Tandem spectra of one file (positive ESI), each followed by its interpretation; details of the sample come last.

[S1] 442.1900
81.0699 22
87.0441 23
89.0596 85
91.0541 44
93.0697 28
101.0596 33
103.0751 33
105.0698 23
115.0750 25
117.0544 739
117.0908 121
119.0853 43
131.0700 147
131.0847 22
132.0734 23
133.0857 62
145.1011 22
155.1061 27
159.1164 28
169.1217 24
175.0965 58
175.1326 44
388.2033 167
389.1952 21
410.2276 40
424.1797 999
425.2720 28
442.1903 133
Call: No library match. Tentative formulas, best first: C17H32NO12+ 0.67. If right, neutral C17H31NO12, [M+H]+. Assuming C17H32NO12+: fragments: 424.1797 C17H30NO11+, 175.1326 C9H19O3+, 175.0965 C8H15O4+, 131.0700 C6H11O3+, 119.0853 C9H11+, 117.0908 C6H13O2+, 117.0544 C5H9O3+, 91.0541 C7H7+, 89.0596 C4H9O2+. Neutral losses: H2O to 424.1797. RT = 6.6 min

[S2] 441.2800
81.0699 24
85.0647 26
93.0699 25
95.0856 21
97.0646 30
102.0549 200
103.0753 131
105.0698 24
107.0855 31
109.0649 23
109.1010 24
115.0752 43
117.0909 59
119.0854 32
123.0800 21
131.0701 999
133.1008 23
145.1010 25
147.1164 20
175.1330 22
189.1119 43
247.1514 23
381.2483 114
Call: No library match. Tentative formulas, best first: C19H41N2O9+ 0.19. Low-mass fragments fit 131.0701 C6H11O3+, 117.0909 C6H13O2+, 103.0753 C5H11O2+, 102.0549 C4H8NO2+. RT = 6.6 min

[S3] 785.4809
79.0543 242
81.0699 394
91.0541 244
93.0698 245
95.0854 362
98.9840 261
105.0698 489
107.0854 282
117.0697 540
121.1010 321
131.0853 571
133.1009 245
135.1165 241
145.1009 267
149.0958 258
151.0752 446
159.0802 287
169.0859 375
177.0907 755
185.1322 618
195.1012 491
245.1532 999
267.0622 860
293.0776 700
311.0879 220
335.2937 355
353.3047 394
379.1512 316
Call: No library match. Formula: undetermined. Low-mass fragments fit 169.0859 C9H13O3+, 151.0752 C9H11O2+, 149.0958 C10H13O+, 135.1165 C10H15+, 131.0853 C10H11+, 117.0697 C9H9+, 107.0854 C8H11+, 105.0698 C8H9+, 95.0854 C7H11+, 93.0698 C7H9+, 91.0541 C7H7+, 81.0699 C6H9+, 79.0543 C6H7+. Often a marker: 91.0541 (benzyl or tropylium); isomers are possible. RT = 6.7 min

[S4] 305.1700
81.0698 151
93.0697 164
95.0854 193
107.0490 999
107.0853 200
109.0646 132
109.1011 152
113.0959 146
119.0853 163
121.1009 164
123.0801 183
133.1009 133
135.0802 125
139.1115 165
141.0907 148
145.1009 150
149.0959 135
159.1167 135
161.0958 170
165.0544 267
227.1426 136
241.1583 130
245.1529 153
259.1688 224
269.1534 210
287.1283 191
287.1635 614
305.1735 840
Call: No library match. Formula: undetermined. Low-mass fragments fit 149.0959 C10H13O+, 141.0907 C8H13O2+, 139.1115 C9H15O+, 123.0801 C8H11O+, 113.0959 C7H13O+, 109.1011 C8H13+, 109.0646 C7H9O+, 107.0853 C8H11+, 107.0490 C7H7O+, 95.0854 C7H11+, 93.0697 C7H9+, 81.0698 C6H9+. RT = 6.7 min

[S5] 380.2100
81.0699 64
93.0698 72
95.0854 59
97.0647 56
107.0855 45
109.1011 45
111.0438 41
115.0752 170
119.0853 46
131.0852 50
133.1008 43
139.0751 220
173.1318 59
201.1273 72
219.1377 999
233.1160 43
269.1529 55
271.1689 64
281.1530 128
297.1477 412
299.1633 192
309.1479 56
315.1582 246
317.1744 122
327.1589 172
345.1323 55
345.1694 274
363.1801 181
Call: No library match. Tentative formulas, best first: C20H31ClN3O2+ 0.09. Low-mass fragments fit 173.1318 C13H17+, 139.0751 C8H11O2+, 131.0852 C10H11+, 115.0752 C6H11O2+, 97.0647 C6H9O+, 95.0854 C7H11+, 93.0698 C7H9+, 81.0699 C6H9+. RT = 6.7 min

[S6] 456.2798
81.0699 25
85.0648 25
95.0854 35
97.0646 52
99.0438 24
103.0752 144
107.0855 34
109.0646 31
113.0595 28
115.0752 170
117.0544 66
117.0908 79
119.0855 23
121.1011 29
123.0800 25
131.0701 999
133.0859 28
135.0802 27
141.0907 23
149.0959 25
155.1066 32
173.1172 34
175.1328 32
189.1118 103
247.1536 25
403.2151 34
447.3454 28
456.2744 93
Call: Likely formula C20H38O10 ([M+NH4]+, ion C20H42NO10+). RT = 6.8 min.
Fragment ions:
m/z 97.0646 C6H9O+
m/z 103.0752 C5H11O2+
m/z 115.0752 C6H11O2+
m/z 117.0544 C5H9O3+
m/z 117.0908 C6H13O2+
m/z 131.0701 C6H11O3+
m/z 189.1118 C9H17O4+
m/z 456.2744 C20H42NO10+ precursor

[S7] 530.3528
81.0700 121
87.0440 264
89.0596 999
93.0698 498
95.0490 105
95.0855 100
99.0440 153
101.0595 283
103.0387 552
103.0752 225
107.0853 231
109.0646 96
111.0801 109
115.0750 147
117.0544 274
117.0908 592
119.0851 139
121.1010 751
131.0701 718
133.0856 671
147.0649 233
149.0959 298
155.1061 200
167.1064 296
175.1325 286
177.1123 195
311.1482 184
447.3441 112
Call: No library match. Tentative formulas, best first: C24H52NO11+ 0.59. If right, neutral C24H48O11, [M+NH4]+. Assuming C24H52NO11+: fragment formulas: 177.1123 C8H17O4+, 175.1325 C9H19O3+, 167.1064 C10H15O2+, 155.1061 C9H15O2+, 149.0959 C10H13O+, 147.0649 C6H11O4+, 131.0701 C6H11O3+, 119.0851 C9H11+, 117.0908 C6H13O2+, 117.0544 C5H9O3+, 115.0750 C6H11O2+, 111.0801 C7H11O+, 109.0646 C7H9O+, 107.0853 C8H11+, 103.0752 C5H11O2+, 103.0387 C4H7O3+, 101.0595 C5H9O2+, 99.0440 C5H7O2+, 95.0855 C7H11+, 95.0490 C6H7O+, 93.0698 C7H9+, 89.0596 C4H9O2+, 87.0440 C4H7O2+, 81.0700 C6H9+. RT = 6.8 min

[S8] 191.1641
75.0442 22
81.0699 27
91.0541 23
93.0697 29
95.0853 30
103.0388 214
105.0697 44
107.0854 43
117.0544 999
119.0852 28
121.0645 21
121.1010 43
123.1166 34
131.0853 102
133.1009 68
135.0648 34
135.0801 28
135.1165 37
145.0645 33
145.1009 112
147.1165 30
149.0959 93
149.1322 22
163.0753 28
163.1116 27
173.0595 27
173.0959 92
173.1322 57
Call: Ion formula probably C10H23O3+. This scan alone may not settle the call. Some main peaks are unassigned, so the spectrum may be mixed. RT = 6.9 min

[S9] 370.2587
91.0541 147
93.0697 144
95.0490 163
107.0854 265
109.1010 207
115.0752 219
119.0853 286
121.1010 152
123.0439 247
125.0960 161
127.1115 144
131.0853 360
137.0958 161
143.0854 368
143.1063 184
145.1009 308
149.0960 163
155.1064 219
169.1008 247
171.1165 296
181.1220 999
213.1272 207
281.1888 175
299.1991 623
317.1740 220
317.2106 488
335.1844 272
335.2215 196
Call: Likely formula C20H32O5 ([M+NH4]+, ion C20H36NO5+). RT = 6.9 min.
Fragment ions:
m/z 91.0541 C7H7+
m/z 93.0697 C7H9+
m/z 95.0490 C6H7O+
m/z 107.0854 C8H11+
m/z 109.1010 C8H13+
m/z 115.0752 C6H11O2+
m/z 119.0853 C9H11+
m/z 123.0439 C7H7O2+
m/z 125.0960 C8H13O+
m/z 127.1115 C8H15O+
m/z 131.0853 C10H11+
m/z 137.0958 C9H13O+
m/z 143.0854 C11H11+
m/z 143.1063 C8H15O2+
m/z 149.0960 C10H13O+
m/z 155.1064 C9H15O2+
m/z 169.1008 C13H13+
m/z 171.1165 C13H15+
m/z 181.1220 C11H17O2+
m/z 281.1888 C20H25O+ (loss of H11NO4)
m/z 299.1991 C20H27O2+ (loss of H9NO3)
m/z 317.2106 C20H29O3+ (loss of 2 H2O + NH3)
m/z 335.2215 C20H31O4+ (loss of H2O + NH3)

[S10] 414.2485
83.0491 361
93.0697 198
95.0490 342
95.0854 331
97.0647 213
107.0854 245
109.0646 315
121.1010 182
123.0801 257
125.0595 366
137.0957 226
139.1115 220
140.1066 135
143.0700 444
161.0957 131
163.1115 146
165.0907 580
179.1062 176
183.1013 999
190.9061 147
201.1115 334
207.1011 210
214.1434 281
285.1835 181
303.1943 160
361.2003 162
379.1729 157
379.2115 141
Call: Likely formula C21H35NO7 ([M+H]+, ion C21H36NO7+). RT = 6.9 min.
Fragment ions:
m/z 83.0491 C5H7O+
m/z 93.0697 C7H9+
m/z 95.0490 C6H7O+
m/z 95.0854 C7H11+
m/z 97.0647 C6H9O+
m/z 107.0854 C8H11+
m/z 109.0646 C7H9O+
m/z 123.0801 C8H11O+
m/z 125.0595 C7H9O2+
m/z 137.0957 C9H13O+
m/z 139.1115 C9H15O+
m/z 140.1066 C8H14NO+
m/z 143.0700 C7H11O3+
m/z 161.0957 C11H13O+
m/z 163.1115 C11H15O+
m/z 165.0907 C10H13O2+
m/z 179.1062 C11H15O2+
m/z 183.1013 C10H15O3+
m/z 201.1115 C10H17O4+
m/z 207.1011 C12H15O3+
m/z 214.1434 C11H20NO3+
m/z 285.1835 C19H25O2+
m/z 303.1943 C19H27O3+
m/z 361.2003 C21H29O5+ (loss of 2 H2O + NH3)
m/z 379.2115 C21H31O6+ (loss of H2O + NH3)

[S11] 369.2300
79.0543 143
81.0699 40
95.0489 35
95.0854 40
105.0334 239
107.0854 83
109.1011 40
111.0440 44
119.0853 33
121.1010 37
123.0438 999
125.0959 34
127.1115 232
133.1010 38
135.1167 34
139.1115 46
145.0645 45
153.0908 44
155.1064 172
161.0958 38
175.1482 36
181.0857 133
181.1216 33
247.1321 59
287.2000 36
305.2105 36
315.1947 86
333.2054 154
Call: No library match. Formula: undetermined. Low-mass fragments fit 155.1064 C9H15O2+, 127.1115 C8H15O+, 123.0438 C7H7O2+, 107.0854 C8H11+, 79.0543 C6H7+. RT = 6.9 min

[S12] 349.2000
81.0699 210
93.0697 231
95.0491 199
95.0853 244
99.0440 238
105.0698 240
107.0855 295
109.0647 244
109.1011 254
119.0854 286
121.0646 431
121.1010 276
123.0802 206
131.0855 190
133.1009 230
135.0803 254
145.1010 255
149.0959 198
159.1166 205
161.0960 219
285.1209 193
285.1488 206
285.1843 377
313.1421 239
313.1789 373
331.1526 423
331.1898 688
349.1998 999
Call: Likely formula C20H28O5 ([M+H]+, ion C20H29O5+). RT = 6.9 min.
Fragment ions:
m/z 81.0699 C6H9+
m/z 93.0697 C7H9+
m/z 95.0491 C6H7O+
m/z 95.0853 C7H11+
m/z 99.0440 C5H7O2+
m/z 105.0698 C8H9+
m/z 107.0855 C8H11+
m/z 109.0647 C7H9O+
m/z 109.1011 C8H13+
m/z 119.0854 C9H11+
m/z 121.0646 C8H9O+
m/z 123.0802 C8H11O+
m/z 131.0855 C10H11+
m/z 135.0803 C9H11O+
m/z 149.0959 C10H13O+
m/z 161.0960 C11H13O+
m/z 285.1488 C18H21O3+ (loss of C2H8O2)
m/z 285.1843 C19H25O2+ (loss of CH2O2 + H2O)
m/z 313.1789 C20H25O3+ (loss of 2 H2O)
m/z 331.1898 C20H27O4+ (loss of H2O)
m/z 349.1998 C20H29O5+ precursor

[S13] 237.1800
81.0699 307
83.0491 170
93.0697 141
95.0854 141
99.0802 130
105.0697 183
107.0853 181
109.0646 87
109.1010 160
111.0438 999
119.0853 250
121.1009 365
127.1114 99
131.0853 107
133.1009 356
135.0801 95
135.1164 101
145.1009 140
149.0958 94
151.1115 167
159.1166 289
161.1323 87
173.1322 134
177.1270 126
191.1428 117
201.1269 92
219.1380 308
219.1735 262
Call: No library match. Formula: undetermined. RT = 6.9 min

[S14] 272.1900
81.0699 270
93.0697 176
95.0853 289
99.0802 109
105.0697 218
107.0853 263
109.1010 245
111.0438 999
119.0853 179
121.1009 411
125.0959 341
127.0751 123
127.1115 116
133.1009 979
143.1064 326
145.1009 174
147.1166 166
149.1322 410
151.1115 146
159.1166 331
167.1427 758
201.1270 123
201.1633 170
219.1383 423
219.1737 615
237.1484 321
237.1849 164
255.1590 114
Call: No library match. Formula: undetermined. Low-mass fragments fit 149.1322 C11H17+, 109.1010 C8H13+, 107.0853 C8H11+, 95.0853 C7H11+, 93.0697 C7H9+, 81.0699 C6H9+. RT = 6.9 min

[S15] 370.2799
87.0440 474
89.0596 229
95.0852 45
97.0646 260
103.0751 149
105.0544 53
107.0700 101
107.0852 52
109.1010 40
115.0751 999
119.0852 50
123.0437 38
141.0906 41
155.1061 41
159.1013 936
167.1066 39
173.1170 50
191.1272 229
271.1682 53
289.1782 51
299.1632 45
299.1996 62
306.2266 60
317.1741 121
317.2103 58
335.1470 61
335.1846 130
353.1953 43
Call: Ion formula probably C17H40NO7+. RT = 6.9 min.
Fragment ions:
m/z 87.0440 C4H7O2+
m/z 89.0596 C4H9O2+
m/z 95.0852 C7H11+
m/z 97.0646 C6H9O+
m/z 103.0751 C5H11O2+
m/z 105.0544 C4H9O3+
m/z 107.0700 C4H11O3+
m/z 107.0852 C8H11+
m/z 109.1010 C8H13+
m/z 115.0751 C6H11O2+
m/z 119.0852 C9H11+
m/z 141.0906 C8H13O2+
m/z 155.1061 C9H15O2+
m/z 159.1013 C8H15O3+
m/z 173.1170 C9H17O3+
m/z 191.1272 C9H19O4+
m/z 306.2266 C15H32NO5+ (loss of C2H8O2)

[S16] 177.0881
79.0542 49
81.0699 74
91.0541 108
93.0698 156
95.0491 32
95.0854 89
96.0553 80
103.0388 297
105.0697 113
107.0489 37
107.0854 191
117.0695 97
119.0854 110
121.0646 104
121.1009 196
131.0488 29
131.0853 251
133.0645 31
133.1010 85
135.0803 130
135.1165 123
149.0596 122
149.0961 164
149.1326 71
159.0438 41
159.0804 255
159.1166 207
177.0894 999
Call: Ion formula probably C7H9N6+. May be an in-source fragment. RT = 7.0 min

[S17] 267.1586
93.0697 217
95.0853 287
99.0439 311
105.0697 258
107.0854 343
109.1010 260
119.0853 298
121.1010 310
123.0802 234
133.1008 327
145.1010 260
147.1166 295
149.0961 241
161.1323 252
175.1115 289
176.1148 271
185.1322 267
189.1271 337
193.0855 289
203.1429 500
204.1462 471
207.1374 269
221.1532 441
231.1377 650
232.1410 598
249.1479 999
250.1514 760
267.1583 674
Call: Likely formula C15H22O4 ([M+H]+, ion C15H23O4+). RT = 7.0 min.
Fragment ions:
m/z 93.0697 C7H9+
m/z 95.0853 C7H11+
m/z 99.0439 C5H7O2+
m/z 105.0697 C8H9+
m/z 107.0854 C8H11+
m/z 109.1010 C8H13+
m/z 119.0853 C9H11+
m/z 123.0802 C8H11O+
m/z 149.0961 C10H13O+
m/z 161.1323 C12H17+
m/z 175.1115 C12H15O+ (loss of C3H8O3)
m/z 185.1322 C14H17+ (loss of CH6O4)
m/z 189.1271 C13H17O+ (loss of C2H6O3)
m/z 193.0855 C11H13O3+ (loss of C4H10O)
m/z 203.1429 C14H19O+ (loss of CH2O2 + H2O)
m/z 207.1374 C13H19O2+ (loss of C2H4O2)
m/z 221.1532 C14H21O2+ (loss of CH2O2)
m/z 231.1377 C15H19O2+ (loss of 2 H2O)
m/z 249.1479 C15H21O3+ (loss of H2O)
m/z 267.1583 C15H23O4+ precursor

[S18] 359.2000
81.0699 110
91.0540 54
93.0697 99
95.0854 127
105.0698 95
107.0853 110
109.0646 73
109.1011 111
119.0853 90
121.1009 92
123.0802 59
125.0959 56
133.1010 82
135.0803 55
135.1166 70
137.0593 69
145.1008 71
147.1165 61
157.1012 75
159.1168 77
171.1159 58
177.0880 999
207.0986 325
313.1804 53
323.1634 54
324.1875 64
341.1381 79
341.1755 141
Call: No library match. Formula: undetermined. Low-mass fragments fit 171.1159 C13H15+, 157.1012 C12H13+, 135.1166 C10H15+, 135.0803 C9H11O+, 125.0959 C8H13O+, 123.0802 C8H11O+, 119.0853 C9H11+, 109.1011 C8H13+, 109.0646 C7H9O+, 107.0853 C8H11+, 105.0698 C8H9+, 95.0854 C7H11+, 93.0697 C7H9+, 91.0540 C7H7+, 81.0699 C6H9+. RT = 7.0 min

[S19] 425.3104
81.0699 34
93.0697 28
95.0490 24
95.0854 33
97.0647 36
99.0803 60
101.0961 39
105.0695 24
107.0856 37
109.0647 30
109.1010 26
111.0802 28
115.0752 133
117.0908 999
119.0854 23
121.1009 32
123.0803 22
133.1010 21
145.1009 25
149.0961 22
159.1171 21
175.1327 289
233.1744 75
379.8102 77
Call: Likely PPG (7), CC(O)COC(C)COC(C)COC(C)COC(C)COC(C)COC(C)CO or a close isomer (C21H44O8, [M+H]+). Likely class: Organooxygen compounds. RT = 7.0 min.
Fragment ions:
m/z 99.0803 C6H11O+
m/z 115.0752 C6H11O2+
m/z 117.0908 C6H13O2+
m/z 175.1327 C9H19O3+
m/z 233.1744 C12H25O4+
Structure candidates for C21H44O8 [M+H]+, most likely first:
PPG (7), CC(O)COC(C)COC(C)COC(C)COC(C)COC(C)COC(C)CO: 0.33
OCCCOCCCOCCCOCCCOCCCOCCCOCCCO: 0.05
CC(O)COCC(C)OCC(C)OCC(C)OCC(C)OCC(C)OCC(C)O: 0.04
other: 0.58
